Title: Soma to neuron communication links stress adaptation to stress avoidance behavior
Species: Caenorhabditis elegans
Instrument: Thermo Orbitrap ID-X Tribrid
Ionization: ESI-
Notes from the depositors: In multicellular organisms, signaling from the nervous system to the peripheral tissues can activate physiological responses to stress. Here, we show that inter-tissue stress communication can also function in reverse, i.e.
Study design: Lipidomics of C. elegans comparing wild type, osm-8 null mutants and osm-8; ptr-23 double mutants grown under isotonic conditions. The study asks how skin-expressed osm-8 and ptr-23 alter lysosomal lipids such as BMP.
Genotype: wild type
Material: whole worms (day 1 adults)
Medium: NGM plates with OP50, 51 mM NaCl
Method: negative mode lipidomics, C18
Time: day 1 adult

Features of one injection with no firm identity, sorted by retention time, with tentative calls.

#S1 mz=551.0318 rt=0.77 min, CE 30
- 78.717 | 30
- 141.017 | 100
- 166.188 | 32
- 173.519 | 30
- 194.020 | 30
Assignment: Probably not a sample metabolite as such: salt cluster ion, C14H21O14Na6-. A better scan would help confirm this. Estimated probability 0.92.

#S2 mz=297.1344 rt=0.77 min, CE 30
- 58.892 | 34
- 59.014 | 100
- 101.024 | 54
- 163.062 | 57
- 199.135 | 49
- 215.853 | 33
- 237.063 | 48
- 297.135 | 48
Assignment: Ion formula C15H21O6-; adduct and structure open. A better scan would help confirm this. Estimated probability 0.96. The spectrum may be mixed.
Peak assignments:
  m/z 297.135 C15H21O6- precursor
  m/z 199.135 C11H19O3-
  m/z 163.062 C6H11O5-
  m/z 101.024 C4H5O3-
  m/z 59.014 C2H3O2-

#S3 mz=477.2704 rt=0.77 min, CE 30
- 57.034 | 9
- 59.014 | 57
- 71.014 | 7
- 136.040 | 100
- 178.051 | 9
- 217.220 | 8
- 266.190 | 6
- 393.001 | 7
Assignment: Unknown. The spectrum may be mixed.
